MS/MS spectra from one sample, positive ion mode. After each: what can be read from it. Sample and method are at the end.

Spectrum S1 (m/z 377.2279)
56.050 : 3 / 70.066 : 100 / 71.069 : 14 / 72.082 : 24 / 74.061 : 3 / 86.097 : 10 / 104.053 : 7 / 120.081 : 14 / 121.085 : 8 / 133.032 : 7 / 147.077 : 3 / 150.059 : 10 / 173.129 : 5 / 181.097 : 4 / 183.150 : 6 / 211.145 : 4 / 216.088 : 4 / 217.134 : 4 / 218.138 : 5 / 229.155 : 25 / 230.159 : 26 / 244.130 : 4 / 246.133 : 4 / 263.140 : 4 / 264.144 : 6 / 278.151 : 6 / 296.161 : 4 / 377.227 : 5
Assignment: Fragments with one fitting formula: 173.129 C8H17N2O2+, 120.081 C8H10N+, 86.097 C5H12N+. Elutes at 8.5 min.

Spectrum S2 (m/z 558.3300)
70.066 : 53 C4H8N+ / 72.082 : 6 C4H10N+ / 98.061 : 3 / 120.081 : 1 / 126.055 : 6 C6H8NO2+ / 166.087 : 2 / 167.118 : 2 / 171.150 : 4 C9H19N2O+ / 195.113 : 4 C10H15N2O2+ / 199.145 : 4 / 213.124 : 1 / 263.140 : 66 C14H19N2O3+ / 360.193 : 100 C19H26N3O4+
Assignment: [M+H]+ of C29H43N5O6; a weak lead is CC(C)C(N)C(=O)NC(C(=O)N1CCCC1C(=O)N1CCCC1C(=O)NC(Cc1ccccc1)C(=O)O)C(C)C or something close to it. Elutes at 8.4 min.
Ranked candidates for C29H43N5O6 [M+H]+: CC(C)C(N)C(=O)NC(C(=O)N1CCCC1C(=O)N1CCCC1C(=O)NC(Cc1ccccc1)C(=O)O)C(C)C, p=67%; other, p=33%

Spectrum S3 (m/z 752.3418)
70.066 : 82 C4H8N+ / 83.053 : 4 / 86.097 : 23 C5H12N+ / 104.111 : 4 / 115.087 : 5 C5H11N2O+ / 126.056 : 6 C6H8NO2+ / 171.114 : 5 C8H15N2O2+ / 173.023 : 4 / 199.109 : 4 C9H15N2O3+ / 215.140 : 22 C10H19N2O3+ / 219.134 : 4 / 226.119 : 13 C10H16N3O3+ / 285.121 : 7 C14H18N2NaO3+ / 294.182 : 5 C15H24N3O3+ / 314.173 : 5 / 316.187 : 7 / 317.190 : 5 / 340.162 : 6 / 360.432 : 4 / 380.126 : 15 / 382.174 : 5 / 413.240 : 28 / 414.245 : 27 / 481.189 : 22 / 496.282 : 4 / 527.196 : 20 / 624.249 : 50 C29H39N5NaO7S+ / 752.343 : 100 C35H51N7NaO8S+ precursor
Assignment: C35H51N7NaO8S+; most likely C35H51N7O8S as [M+Na]+. No structure assigned. This ion alone may not settle the call. Elutes at 8.6 min.

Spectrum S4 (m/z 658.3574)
70.066 : 100 C4H8N+ / 72.082 : 5 C4H10N+ / 84.045 : 3 / 86.097 : 14 C5H12N+ / 120.081 : 14 C8H10N+ / 127.087 : 35 C6H11N2O+ / 128.882 : 3 / 130.050 : 14 C5H8NO3+ / 147.077 : 53 C5H11N2O3+ / 155.082 : 46 C7H11N2O2+ / 171.092 : 7 C11H11N2+ / 183.150 : 68 C10H19N2O+ / 211.144 : 37 C11H19N2O2+ / 223.145 : 4 C12H19N2O2+ / 239.069 : 4 / 245.129 : 5 C14H17N2O2+ / 260.161 : 15 C11H22N3O4+ / 260.309 : 3 / 284.140 : 14 C16H18N3O2+ / 302.151 : 3 / 357.214 : 56 C16H29N4O5+ / 380.659 : 4 / 399.203 : 5 / 412.172 : 3 / 484.295 : 5 / 512.293 : 3 / 598.343 : 3 / 658.357 : 6 C32H48N7O8+ precursor
Assignment: C32H48N7O8+; most likely C32H47N7O8 as [M+H]+. No structure assigned. Elutes at 8.5 min.

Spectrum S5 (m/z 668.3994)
70.066 : 100 C4H8N+ / 86.097 : 26 C5H12N+ / 98.061 : 6 C5H8NO+ / 126.055 : 7 C6H8NO2+ / 129.103 : 2 / 147.077 : 9 C5H11N2O3+ / 167.082 : 6 C8H11N2O2+ / 183.150 : 21 C10H19N2O+ / 184.109 : 4 / 195.077 : 4 / 195.113 : 4 C10H15N2O2+ / 201.124 : 2 / 211.145 : 21 C11H19N2O2+ / 212.103 : 20 C9H14N3O3+ / 229.155 : 41 C11H21N2O3+ / 230.114 : 2 / 248.125 : 9 C9H18N3O5+ / 308.198 : 11 C16H26N3O3+ / 309.144 : 2 / 312.193 : 4 C15H26N3O4+ / 343.198 : 2 / 409.245 : 1 / 421.281 : 5 C21H41O8+ / 440.251 : 14 C20H34N5O6+ / 458.261 : 6 C20H36N5O7+ / 522.329 : 4 / 555.316 : 18 C25H43N6O8+ / 668.400 : 13 C31H54N7O9+ precursor
Assignment: [M+H]+ of C31H53N7O9; a weak lead is CCC(C)C(N)C(=O)N1CCCC1C(=O)N1CCCC1C(=O)NC(CC(C)C)C(=O)NC(C(=O)NC(CCC(N)=O)C(=O)O)C(C)O or something close to it. Elutes at 8.5 min.

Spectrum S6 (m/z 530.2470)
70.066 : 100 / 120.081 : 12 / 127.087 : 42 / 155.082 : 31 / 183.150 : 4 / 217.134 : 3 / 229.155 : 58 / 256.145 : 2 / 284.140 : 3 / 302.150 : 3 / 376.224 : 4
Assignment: Fragments with one fitting formula: 155.082 C7H11N2O2+, 127.087 C6H11N2O+, 120.081 C8H10N+. Elutes at 8.6 min.

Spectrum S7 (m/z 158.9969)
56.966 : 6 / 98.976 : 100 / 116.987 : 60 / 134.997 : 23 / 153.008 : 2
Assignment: Likely inorganic or metal-containing ion. Elutes at 8.6 min.

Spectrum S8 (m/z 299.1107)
69.034 : 3 C4H5O+ / 70.066 : 1 / 83.050 : 1 C5H7O+ / 85.029 : 1 / 107.086 : 1 C8H11+ / 109.027 : 1 / 111.045 : 1 C6H7O2+ / 120.081 : 1 / 121.065 : 1 / 127.037 : 2 C4H8NaO3+ / 129.055 : 2 C6H9O3+ / 135.081 : 3 C9H11O+ / 147.065 : 1 C6H11O4+ / 195.063 : 18 C8H12NaO4+ / 213.074 : 29 C8H14NaO5+ (loss of C4H6O2) / 299.111 : 100 C12H20NaO7+ precursor
Assignment: Likely 3R-[3R-(3R-Hydroxybutyryloxy)-butyryloxy)buteric acid, CC(O)CC(=O)OC(C)CC(=O)OC(C)CC(=O)O (C12H20O7, [M+Na]+). Elutes at 8.6 min.
Ranked candidates for C12H20O7 [M+Na]+: 3R-[3R-(3R-Hydroxybutyryloxy)-butyryloxy)buteric acid, CC(O)CC(=O)OC(C)CC(=O)OC(C)CC(=O)O, p=71%; other, p=29%

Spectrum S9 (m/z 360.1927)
70.066 : 100 C4H8N+ / 72.082 : 5 C4H10N+ / 86.097 : 6 C5H12N+ / 98.061 : 4 C5H8NO+ / 104.053 : 1 / 116.071 : 9 C5H10NO2+ / 120.081 : 4 C8H10N+ / 122.072 : 1 / 126.056 : 6 C6H8NO2+ / 129.103 : 1 / 166.086 : 1 / 167.118 : 2 / 195.113 : 4 / 217.134 : 19 C13H17N2O+ / 229.155 : 7 C11H21N2O3+ / 235.156 : 2 / 245.129 : 6 C14H17N2O2+ / 263.140 : 53 C14H19N2O3+ (loss of C5H7NO) / 360.193 : 39 C19H26N3O4+ precursor
Assignment: [M+H]+ of C19H25N3O4; a weak lead is Pro-Pro-Phe, O=C(O)C(Cc1ccccc1)NC(=O)C1CCCN1C(=O)C1CCCN1 or something close to it. Class: Polypeptides. Elutes at 8.5 min.
Ranked candidates for C19H25N3O4 [M+H]+: Pro-Pro-Phe, O=C(O)C(Cc1ccccc1)NC(=O)C1CCCN1C(=O)C1CCCN1, p=35%; Pro-Phe-Pro, O=C(NC(Cc1ccccc1)C(=O)N1CCCC1C(=O)O)C1CCCN1, p=4%; other, p=61%

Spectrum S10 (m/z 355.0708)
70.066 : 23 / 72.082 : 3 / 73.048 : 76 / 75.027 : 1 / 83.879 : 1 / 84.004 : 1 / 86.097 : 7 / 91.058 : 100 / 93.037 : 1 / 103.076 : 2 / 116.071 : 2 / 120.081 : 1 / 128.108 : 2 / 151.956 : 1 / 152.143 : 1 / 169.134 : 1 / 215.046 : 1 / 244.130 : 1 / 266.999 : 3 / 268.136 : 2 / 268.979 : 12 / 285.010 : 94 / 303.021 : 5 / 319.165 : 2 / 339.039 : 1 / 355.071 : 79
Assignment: Likely siloxane background ion. Elutes at 8.5 min.

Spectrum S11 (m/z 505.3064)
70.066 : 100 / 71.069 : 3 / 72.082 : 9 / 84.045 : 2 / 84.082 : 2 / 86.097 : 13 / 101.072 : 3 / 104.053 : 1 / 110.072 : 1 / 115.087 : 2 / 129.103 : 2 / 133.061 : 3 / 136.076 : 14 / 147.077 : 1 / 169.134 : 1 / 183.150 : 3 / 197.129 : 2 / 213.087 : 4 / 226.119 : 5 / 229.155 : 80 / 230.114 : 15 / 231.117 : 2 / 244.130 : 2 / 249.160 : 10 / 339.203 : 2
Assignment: Fragments with one fitting formula: 136.076 C8H10NO+, 86.097 C5H12N+. Elutes at 8.5 min.

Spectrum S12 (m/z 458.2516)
60.057 : 3 / 70.066 : 61 C4H8N+ / 72.081 : 2 / 84.045 : 2 / 84.082 : 4 C5H10N+ / 86.097 : 11 C5H12N+ / 112.087 : 18 C5H10N3+ / 115.087 : 3 / 116.071 : 2 / 120.081 : 4 C8H10N+ / 127.087 : 6 C6H11N2O+ / 129.103 : 5 C6H13N2O+ / 136.076 : 2 / 147.077 : 2 / 154.098 : 5 C7H12N3O+ / 155.082 : 13 C7H11N2O2+ / 157.109 : 14 C6H13N4O+ / 169.109 : 26 C7H13N4O+ / 183.150 : 2 / 197.104 : 19 C8H13N4O2+ / 214.131 : 3 / 217.134 : 8 C13H17N2O+ / 274.156 : 2 / 311.184 : 7 C13H23N6O3+ / 413.230 : 11 C21H29N6O3+ (loss of CH3NO) / 430.257 : 100 C21H32N7O3+ (loss of CO) / 441.227 : 2 / 458.252 : 97 C22H32N7O4+ precursor
Assignment: Tentative composition C22H32N7O4+. Class: Carboxylic acids and derivatives. Elutes at 8.6 min.
Ranked candidates for C22H31N7O4 [M+H]+: N=C(N)NCCCC1NC(=O)CNC(=O)C2CCCN2C(=O)C(Cc2ccccc2)NC1=O (in silico), p=8%; N=C(N)NCCCC1NC(=O)C(Cc2ccccc2)NC(=O)C2CCCN2C(=O)CNC1=O (in silico), p=4%; other, p=88%

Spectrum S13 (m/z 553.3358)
70.066 : 93 C4H8N+ / 72.082 : 4 C4H10N+ / 86.097 : 19 C5H12N+ / 87.056 : 4 / 98.061 : 6 C5H8NO+ / 116.071 : 3 / 120.081 : 1 / 126.056 : 6 C6H8NO2+ / 141.103 : 3 / 147.077 : 6 C5H11N2O3+ / 155.118 : 5 C8H15N2O+ / 183.114 : 5 C9H15N2O2+ / 183.150 : 7 C10H19N2O+ / 195.113 : 4 C10H15N2O2+ / 200.140 : 20 C9H18N3O2+ / 211.145 : 6 C11H19N2O2+ / 212.103 : 5 C9H14N3O3+ / 213.124 : 1 / 228.135 : 7 C10H18N3O3+ / 229.155 : 95 C11H21N2O3+ / 244.130 : 18 C10H18N3O4+ / 309.145 : 1 / 325.188 : 6 C15H25N4O4+ / 326.208 : 100 C16H28N3O4+ / 342.143 : 1 / 440.199 : 4 / 440.252 : 2 / 553.333 : 7 C26H45N6O7+ precursor
Assignment: [M+H]+ of C26H44N6O7; a weak lead is CCC(C)C(NC(=O)C(N)CC(N)=O)C(=O)N1CCCC1C(=O)N1CCCC1C(=O)NC(CC(C)C)C(=O)O or something close to it. Class: Polypeptides. Elutes at 8.5 min.
Ranked candidates for C26H44N6O7 [M+H]+: CCC(C)C(NC(=O)C(N)CC(N)=O)C(=O)N1CCCC1C(=O)N1CCCC1C(=O)NC(CC(C)C)C(=O)O, p=14%; other, p=86%

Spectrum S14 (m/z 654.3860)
70.066 : 57 C4H8N+ / 86.097 : 30 C5H12N+ / 98.061 : 4 / 115.087 : 4 / 120.081 : 3 / 126.056 : 5 C6H8NO2+ / 147.077 : 4 / 183.150 : 31 C10H19N2O+ / 195.114 : 8 C10H15N2O2+ / 200.140 : 13 C9H18N3O2+ / 211.145 : 23 C11H19N2O2+ / 212.103 : 2 / 215.140 : 9 C10H19N2O3+ / 226.119 : 13 C10H16N3O3+ / 227.123 : 2 / 228.135 : 5 C10H18N3O3+ / 229.155 : 3 / 244.130 : 4 / 285.048 : 2 / 308.197 : 14 C16H26N3O3+ / 312.192 : 5 C15H26N3O4+ / 326.208 : 3 / 330.203 : 13 C15H28N3O5+ / 340.163 : 5 C14H22N5O5+ / 406.066 : 3 / 427.214 : 3 / 427.256 : 100 C20H35N4O6+ / 453.247 : 3
Assignment: [M+H]+ of C30H51N7O9; a weak lead is CCC(C)C(NC(=O)C(N)CC(N)=O)C(=O)N1CCCC1C(=O)N1CCCC1C(=O)NC(CC(C)C)C(=O)NC(C(=O)O)C(C)O or something close to it. Elutes at 8.6 min.
Ranked candidates for C30H51N7O9 [M+H]+: CCC(C)C(NC(=O)C(N)CC(N)=O)C(=O)N1CCCC1C(=O)N1CCCC1C(=O)NC(CC(C)C)C(=O)NC(C(=O)O)C(C)O, p=50%; CC(C)CC(NC(=O)C1CCCN1C(=O)C1CCCN1C(=O)C(CC(C)C)NC(=O)C(N)CC(N)=O)C(=O)NC(C(=O)O)C(C)O, p=6%; CCC(C)C(NC(=O)C1CCCN1C(=O)C1CCCN1C(=O)C(NC(=O)C(N)CC(N)=O)C(C)CC)C(=O)NC(C(=O)O)C(C)O (in silico), p=3%; other, p=41%

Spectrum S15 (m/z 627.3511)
70.066 : 80 C4H8N+ / 86.097 : 7 C5H12N+ / 120.081 : 5 C8H10N+ / 127.087 : 13 C6H11N2O+ / 155.082 : 38 C7H11N2O2+ / 169.134 : 1 / 183.150 : 6 C10H19N2O+ / 217.134 : 23 C13H17N2O+ / 229.155 : 100 C11H21N2O3+ / 240.171 : 2 / 245.129 : 14 C14H17N2O2+ / 252.135 : 6 C12H18N3O3+ / 268.167 : 1 / 270.146 : 5 C12H20N3O4+ / 286.177 : 29 C13H24N3O4+ / 337.224 : 7 C17H29N4O3+ / 365.219 : 4 C18H29N4O4+ / 383.230 : 87 C18H31N4O5+ / 399.204 : 4 C21H27N4O4+ / 530.300 : 4 C27H40N5O6+ (loss of C5H7NO) / 627.356 : 14 C32H47N6O7+ precursor
Assignment: [M+H]+ of C32H46N6O7; a weak lead is Isoleucine, L-prolyl-phenylalanyl-prolylglycyl-prolyl-, CCC(C)C(NC(=O)C1CCCN1C(=O)CNC(=O)C1CCCN1C(=O)C(Cc1ccccc1)NC(=O)C1CCCN1)C(=O)O or something close to it. Elutes at 8.6 min.
Ranked candidates for C32H46N6O7 [M+H]+: Isoleucine, L-prolyl-phenylalanyl-prolylglycyl-prolyl-, CCC(C)C(NC(=O)C1CCCN1C(=O)CNC(=O)C1CCCN1C(=O)C(Cc1ccccc1)NC(=O)C1CCCN1)C(=O)O, p=54%; CC(C)CC(NC(=O)C1CCCN1C(=O)CNC(=O)C1CCCN1C(=O)C(Cc1ccccc1)NC(=O)C1CCCN1)C(=O)O (in silico), p=3%; other, p=43%

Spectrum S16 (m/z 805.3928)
70.000 : 2 / 70.066 : 37 C4H8N+ / 72.082 : 3 / 98.061 : 3 / 101.072 : 3 / 118.087 : 4 / 126.055 : 3 / 143.858 : 2 / 195.113 : 2 / 199.965 : 2 / 206.100 : 2 / 216.098 : 3 / 226.119 : 19 C10H16N3O3+ / 251.121 : 10 / 279.118 : 4 / 289.310 : 2 / 323.172 : 11 C15H23N4O4+ / 331.162 : 2 / 410.203 : 3 / 428.215 : 15 C18H30N5O7+ / 430.230 : 10 / 444.348 : 2 / 483.559 : 2 / 516.254 : 2 / 527.284 : 100 / 558.956 : 2 / 585.811 : 2 / 783.432 : 2
Assignment: C37H57N8O10S+; most likely C37H56N8O10S as [M+H]+. No structure assigned. Elutes at 8.5 min.
Ranked candidates for C37H56N8O10S [M+H]+: CSCCC(N)C(=O)NC(Cc1ccccc1)C(=O)N1CCCC1C(=O)N1CCCC1C(=O)NC(CCC(N)=O)C(=O)NC(CO)C(=O)NC(C(=O)O)C(C)C (in silico), p=10%; other, p=90%

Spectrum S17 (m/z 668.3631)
70.066 : 100 C4H8N+ / 86.097 : 29 C5H12N+ / 98.061 : 6 C5H8NO+ / 126.055 : 10 C6H8NO2+ / 147.077 : 10 C5H11N2O3+ / 167.082 : 4 C8H11N2O2+ / 183.150 : 29 C10H19N2O+ / 184.109 : 6 C8H14N3O2+ / 195.077 : 5 C9H11N2O3+ / 195.114 : 5 C10H15N2O2+ / 201.124 : 5 C9H17N2O3+ / 211.145 : 24 C11H19N2O2+ / 212.104 : 32 C9H14N3O3+ / 229.155 : 56 C11H21N2O3+ / 230.114 : 2 / 231.098 : 2 / 244.130 : 2 / 248.125 : 16 C9H18N3O5+ / 308.197 : 12 C16H26N3O3+ / 309.145 : 4 / 312.192 : 5 C15H26N3O4+ / 343.199 : 4 / 393.288 : 2 / 421.283 : 6 C22H37N4O4+ / 440.252 : 21 / 458.262 : 9 C20H36N5O7+ / 522.331 : 5 C26H44N5O6+ / 555.315 : 30 C25H43N6O8+
Assignment: C30H50N7O10+; most likely C30H49N7O10 as [M+H]+. No structure assigned. Elutes at 8.5 min.

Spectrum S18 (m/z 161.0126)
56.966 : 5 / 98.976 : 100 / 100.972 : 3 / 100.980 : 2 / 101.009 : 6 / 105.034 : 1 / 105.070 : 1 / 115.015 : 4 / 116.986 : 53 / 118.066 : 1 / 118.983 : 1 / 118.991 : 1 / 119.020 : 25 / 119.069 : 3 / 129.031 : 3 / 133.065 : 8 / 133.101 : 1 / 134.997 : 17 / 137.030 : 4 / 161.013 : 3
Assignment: Reads as magnesium adduct ion (MgC4H9O3S+). Elutes at 8.6 min.

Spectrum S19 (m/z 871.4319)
70.066 : 100 C4H8N+ / 72.082 : 31 C4H10N+ / 86.097 : 14 C5H12N+ / 87.056 : 7 C3H7N2O+ / 125.072 : 41 C6H9N2O+ / 130.065 : 5 C9H8N+ / 147.077 : 7 C5H11N2O3+ / 159.092 : 33 C10H11N2+ / 170.061 : 8 C11H8NO+ / 185.166 : 25 C10H21N2O+ / 196.061 : 6 C9H10NO4+ / 213.160 : 6 C11H21N2O2+ / 256.145 : 46 C15H18N3O+ / 262.104 : 6 C9H16N3O6+ / 284.140 : 39 C16H18N3O2+ / 285.087 : 6 / 302.114 : 4 / 327.203 : 5 / 365.220 : 5 / 398.185 : 6 / 399.167 : 34 / 431.159 : 6 C21H19N8O3+ / 545.237 : 70 / 659.281 : 19 C29H39N8O10+ / 725.360 : 6 C30H49N10O11+ / 739.527 : 4 / 779.022 : 5 / 848.038 : 4
Assignment: C40H59N10O12+; most likely C40H58N10O12 as [M+H]+. No structure assigned. Elutes at 8.5 min.

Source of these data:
Source: Pseudomonas fluorescens
MS platform: Q Exactive
Preparation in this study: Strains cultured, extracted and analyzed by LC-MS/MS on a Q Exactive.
Strain: XD-MeHg-B2
Data set: Tiny Earth JGI strains Batch 1
